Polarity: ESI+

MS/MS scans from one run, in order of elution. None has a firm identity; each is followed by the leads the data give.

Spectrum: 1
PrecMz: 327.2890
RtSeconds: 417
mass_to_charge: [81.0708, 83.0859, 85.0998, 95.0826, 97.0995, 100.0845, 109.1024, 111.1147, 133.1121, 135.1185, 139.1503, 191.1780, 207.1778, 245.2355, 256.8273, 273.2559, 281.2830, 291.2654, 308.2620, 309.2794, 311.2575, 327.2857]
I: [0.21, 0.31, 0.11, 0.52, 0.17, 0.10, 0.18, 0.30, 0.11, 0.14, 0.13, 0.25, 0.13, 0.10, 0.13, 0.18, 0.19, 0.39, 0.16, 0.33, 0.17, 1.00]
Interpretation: Mass differences fit CH2O2 to 281.2830, 3 H2O to 273.2559. By mass alone: 83.0859 C6H11+.

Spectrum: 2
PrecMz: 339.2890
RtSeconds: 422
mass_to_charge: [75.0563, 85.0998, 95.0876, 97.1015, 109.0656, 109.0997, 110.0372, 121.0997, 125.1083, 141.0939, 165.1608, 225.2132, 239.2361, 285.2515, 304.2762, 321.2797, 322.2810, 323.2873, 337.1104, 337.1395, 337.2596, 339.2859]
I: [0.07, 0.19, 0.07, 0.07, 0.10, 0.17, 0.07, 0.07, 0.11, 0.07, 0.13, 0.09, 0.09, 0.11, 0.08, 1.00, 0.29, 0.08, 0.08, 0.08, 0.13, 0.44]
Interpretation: Ion formula C21H39O3+; adduct and structure open.

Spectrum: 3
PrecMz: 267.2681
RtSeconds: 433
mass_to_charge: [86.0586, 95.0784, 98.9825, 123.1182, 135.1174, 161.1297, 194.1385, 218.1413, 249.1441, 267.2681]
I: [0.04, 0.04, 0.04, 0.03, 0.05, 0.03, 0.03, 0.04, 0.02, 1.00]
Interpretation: Best ion formula, uncertain: C18H35O+. A better scan would help confirm this.

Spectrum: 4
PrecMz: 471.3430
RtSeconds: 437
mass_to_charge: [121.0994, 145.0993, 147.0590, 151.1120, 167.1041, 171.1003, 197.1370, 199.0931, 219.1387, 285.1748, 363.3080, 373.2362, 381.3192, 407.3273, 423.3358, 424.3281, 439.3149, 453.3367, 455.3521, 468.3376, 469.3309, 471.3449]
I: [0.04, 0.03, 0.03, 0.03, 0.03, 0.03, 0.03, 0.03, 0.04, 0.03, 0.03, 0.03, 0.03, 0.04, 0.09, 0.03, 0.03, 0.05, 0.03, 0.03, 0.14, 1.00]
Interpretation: Mass differences fit CH4O to 439.3149, CH2O2 + H2O to 407.3273. By mass alone: 151.1120 C10H15O+.

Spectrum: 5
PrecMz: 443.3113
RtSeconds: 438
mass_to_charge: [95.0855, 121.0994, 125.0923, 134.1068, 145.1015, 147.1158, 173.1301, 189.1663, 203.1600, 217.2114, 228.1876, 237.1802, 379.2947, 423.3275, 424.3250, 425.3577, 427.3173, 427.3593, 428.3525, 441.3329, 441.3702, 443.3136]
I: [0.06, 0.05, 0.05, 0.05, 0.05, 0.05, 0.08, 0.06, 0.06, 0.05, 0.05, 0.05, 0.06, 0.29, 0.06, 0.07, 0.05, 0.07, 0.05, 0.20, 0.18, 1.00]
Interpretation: Mass differences fit CH2O2 + H2O to 379.2947. By mass alone: 145.1015 C11H13+, 95.0855 C7H11+.

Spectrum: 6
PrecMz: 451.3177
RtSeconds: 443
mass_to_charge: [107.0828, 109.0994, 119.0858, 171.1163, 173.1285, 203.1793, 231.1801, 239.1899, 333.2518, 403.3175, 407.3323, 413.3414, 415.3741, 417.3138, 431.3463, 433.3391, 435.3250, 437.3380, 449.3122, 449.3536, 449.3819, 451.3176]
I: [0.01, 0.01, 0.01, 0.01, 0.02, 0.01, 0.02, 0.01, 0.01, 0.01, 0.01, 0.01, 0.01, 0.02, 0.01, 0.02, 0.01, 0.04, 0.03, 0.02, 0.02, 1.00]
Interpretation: By mass alone: 173.1285 C8H17N2O2+, 171.1163 C13H15+, 119.0858 C9H11+.

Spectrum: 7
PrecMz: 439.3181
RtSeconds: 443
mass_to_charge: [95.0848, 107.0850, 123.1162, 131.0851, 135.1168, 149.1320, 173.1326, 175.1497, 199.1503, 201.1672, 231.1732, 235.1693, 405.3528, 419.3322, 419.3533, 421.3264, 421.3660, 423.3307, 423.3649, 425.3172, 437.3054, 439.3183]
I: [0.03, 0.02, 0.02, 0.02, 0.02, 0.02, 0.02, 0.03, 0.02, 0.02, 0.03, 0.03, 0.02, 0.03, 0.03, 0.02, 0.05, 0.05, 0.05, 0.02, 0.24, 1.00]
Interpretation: Best ion formula, uncertain: C27H44NaO3+.

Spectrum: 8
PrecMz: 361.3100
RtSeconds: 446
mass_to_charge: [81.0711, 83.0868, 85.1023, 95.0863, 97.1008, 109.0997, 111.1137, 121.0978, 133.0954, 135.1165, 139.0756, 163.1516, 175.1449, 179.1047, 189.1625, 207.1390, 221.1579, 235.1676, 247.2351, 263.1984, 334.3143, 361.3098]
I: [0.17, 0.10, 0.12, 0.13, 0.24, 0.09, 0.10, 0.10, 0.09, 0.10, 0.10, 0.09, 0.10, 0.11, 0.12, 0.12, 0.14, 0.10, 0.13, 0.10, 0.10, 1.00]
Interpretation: Ion formula C24H41O2+; adduct and structure open.

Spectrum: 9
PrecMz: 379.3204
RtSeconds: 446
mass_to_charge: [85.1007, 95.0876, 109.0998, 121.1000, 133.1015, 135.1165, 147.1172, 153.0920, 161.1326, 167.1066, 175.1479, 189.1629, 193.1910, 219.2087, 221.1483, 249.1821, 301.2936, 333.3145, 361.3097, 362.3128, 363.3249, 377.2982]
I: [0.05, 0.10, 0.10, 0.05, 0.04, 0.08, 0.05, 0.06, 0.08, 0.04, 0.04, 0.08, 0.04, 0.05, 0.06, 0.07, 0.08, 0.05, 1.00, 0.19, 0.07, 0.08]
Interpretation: C24H43O3+; most likely C24H42O3 as [M+H]+. No structure assigned. Confidence 0.73.
Fragment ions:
- 85.1007: C6H13+
- 121.1000: C9H13+
- 135.1165: C10H15+
- 147.1172: C11H15+
- 161.1326: C12H17+
- 167.1066: C10H15O2+
- 189.1629: C14H21+
- 333.3145: C23H41O+
- 361.3097: C24H41O2+

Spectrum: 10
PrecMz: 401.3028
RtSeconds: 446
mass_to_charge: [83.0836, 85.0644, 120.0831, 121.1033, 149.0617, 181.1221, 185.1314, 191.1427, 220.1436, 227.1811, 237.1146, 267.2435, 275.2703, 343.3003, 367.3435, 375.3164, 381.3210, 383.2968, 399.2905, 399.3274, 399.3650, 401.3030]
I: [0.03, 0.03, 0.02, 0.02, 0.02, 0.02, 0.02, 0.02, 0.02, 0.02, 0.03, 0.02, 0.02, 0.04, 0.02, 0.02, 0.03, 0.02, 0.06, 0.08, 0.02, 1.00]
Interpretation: Best ion formula, uncertain: C24H42NaO3+. This ion alone may not settle the call.

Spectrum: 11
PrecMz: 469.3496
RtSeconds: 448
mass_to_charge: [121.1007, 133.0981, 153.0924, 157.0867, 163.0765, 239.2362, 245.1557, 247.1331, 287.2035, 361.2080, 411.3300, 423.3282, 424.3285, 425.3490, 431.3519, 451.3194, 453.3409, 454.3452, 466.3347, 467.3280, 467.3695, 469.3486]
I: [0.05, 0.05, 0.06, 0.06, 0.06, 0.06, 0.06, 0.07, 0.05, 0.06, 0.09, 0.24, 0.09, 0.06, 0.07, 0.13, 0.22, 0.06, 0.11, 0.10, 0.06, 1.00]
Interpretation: Mass differences fit CH3NO to 424.3285. By mass alone: 121.1007 C9H13+.

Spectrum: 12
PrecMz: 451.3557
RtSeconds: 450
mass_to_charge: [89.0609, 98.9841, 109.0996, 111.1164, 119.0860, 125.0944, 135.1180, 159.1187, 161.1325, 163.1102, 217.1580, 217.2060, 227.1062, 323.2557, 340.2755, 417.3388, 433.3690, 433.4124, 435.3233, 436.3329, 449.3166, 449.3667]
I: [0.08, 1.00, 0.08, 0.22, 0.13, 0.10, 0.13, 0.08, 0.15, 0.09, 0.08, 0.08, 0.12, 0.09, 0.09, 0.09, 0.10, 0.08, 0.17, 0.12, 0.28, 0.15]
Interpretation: By mass alone: 161.1325 C12H17+, 119.0860 C9H11+, 111.1164 C8H15+.

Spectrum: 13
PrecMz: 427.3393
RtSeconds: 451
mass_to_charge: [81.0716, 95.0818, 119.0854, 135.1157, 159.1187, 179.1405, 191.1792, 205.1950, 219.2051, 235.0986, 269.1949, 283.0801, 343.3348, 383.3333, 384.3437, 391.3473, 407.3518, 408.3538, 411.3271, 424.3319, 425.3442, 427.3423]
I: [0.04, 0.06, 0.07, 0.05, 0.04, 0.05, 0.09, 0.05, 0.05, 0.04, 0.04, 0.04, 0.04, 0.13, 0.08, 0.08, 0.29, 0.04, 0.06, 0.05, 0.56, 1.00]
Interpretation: By mass alone: 119.0854 C9H11+.

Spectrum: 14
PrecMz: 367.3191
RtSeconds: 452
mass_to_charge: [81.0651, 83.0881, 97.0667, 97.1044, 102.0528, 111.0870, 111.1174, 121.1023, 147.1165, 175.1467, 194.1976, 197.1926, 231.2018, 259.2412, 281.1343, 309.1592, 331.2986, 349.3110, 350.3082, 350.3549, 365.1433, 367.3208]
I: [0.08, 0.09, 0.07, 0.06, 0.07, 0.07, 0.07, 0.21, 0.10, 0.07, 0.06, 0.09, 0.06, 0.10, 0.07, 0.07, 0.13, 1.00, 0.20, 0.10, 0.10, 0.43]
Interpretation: Mass differences fit 2 H2O to 331.2986. Formula candidates: C23H43O3+ (score 0.77, explains 29%). Under C23H43O3+: fragment formulas: 349.3110 C23H41O2+, 331.2986 C23H39O+, 147.1165 C11H15+, 111.1174 C8H15+.

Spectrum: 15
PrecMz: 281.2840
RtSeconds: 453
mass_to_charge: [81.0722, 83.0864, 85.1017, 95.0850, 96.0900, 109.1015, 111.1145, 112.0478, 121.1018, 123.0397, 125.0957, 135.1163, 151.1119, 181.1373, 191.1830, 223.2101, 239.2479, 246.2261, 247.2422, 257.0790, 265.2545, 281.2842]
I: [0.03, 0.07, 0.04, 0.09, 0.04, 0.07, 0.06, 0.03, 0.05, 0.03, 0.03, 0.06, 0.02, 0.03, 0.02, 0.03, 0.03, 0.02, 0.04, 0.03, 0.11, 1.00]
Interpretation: C19H37O+; most likely C19H36O as [M+H]+. No structure assigned.

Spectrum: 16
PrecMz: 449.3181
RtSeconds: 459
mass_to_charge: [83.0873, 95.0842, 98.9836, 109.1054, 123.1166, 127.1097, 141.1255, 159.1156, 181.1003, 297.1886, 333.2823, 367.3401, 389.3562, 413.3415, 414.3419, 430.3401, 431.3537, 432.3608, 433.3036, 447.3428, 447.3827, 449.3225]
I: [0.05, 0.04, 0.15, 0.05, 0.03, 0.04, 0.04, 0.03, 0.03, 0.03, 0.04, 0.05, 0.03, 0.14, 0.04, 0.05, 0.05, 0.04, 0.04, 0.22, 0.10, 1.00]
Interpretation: Mass differences fit HCl to 413.3415. By mass alone: 123.1166 C9H15+.

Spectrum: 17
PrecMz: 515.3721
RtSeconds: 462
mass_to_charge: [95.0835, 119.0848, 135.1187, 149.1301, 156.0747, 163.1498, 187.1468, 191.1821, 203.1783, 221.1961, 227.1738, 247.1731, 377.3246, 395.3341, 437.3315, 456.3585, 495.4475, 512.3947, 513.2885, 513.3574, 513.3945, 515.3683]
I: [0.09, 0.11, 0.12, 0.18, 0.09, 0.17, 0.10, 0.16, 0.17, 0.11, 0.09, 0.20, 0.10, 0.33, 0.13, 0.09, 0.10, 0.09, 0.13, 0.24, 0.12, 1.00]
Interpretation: By mass alone: 119.0848 C9H11+.

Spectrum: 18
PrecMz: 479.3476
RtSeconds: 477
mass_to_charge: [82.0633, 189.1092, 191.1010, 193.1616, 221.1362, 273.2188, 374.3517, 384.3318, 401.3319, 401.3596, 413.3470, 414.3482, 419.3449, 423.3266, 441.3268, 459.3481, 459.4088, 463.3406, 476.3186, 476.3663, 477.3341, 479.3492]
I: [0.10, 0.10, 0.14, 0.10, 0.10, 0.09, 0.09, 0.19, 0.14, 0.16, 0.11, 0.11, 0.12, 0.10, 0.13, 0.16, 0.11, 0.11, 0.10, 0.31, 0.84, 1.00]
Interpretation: Ion formula C30H48NaO3+; adduct and structure open. This ion alone may not settle the call.

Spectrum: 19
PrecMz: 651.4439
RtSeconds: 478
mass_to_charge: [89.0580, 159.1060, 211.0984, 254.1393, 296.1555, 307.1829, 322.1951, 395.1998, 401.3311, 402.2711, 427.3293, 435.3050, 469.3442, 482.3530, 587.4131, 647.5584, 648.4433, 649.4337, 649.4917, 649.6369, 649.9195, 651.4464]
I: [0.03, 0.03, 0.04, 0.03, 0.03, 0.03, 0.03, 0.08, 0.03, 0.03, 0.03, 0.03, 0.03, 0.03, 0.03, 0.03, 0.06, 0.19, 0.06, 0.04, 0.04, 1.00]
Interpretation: Unknown.

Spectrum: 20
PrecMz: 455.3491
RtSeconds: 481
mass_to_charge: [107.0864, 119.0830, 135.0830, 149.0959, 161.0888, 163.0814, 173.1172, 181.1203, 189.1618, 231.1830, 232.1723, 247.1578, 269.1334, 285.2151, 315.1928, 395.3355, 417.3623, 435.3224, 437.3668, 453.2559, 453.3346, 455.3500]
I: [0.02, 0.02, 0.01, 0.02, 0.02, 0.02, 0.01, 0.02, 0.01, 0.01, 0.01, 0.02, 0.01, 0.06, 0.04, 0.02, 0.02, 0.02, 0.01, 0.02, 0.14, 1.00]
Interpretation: Ion formula C28H48NaO3+; adduct and structure open. This ion alone may not settle the call.

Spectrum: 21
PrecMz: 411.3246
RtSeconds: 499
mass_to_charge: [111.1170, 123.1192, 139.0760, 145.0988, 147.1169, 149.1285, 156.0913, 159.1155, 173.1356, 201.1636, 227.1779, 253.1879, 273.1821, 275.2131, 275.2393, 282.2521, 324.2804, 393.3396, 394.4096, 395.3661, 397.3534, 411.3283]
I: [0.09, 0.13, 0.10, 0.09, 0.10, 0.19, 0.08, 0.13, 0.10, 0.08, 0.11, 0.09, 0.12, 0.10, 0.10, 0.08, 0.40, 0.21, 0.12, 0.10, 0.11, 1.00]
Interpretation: By mass alone: 149.1285 C6H17N2O2+, 147.1169 C11H15+, 111.1170 C8H15+.

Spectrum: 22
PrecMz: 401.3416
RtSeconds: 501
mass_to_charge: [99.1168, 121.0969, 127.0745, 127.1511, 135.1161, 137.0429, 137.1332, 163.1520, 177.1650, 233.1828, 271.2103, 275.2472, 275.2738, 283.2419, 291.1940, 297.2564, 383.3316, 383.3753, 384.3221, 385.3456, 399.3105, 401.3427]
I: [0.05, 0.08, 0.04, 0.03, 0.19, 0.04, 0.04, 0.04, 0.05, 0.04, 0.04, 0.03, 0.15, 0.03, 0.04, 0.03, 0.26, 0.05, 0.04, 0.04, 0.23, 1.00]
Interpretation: C27H45O2+; most likely C27H44O2 as [M+H]+. No structure assigned.
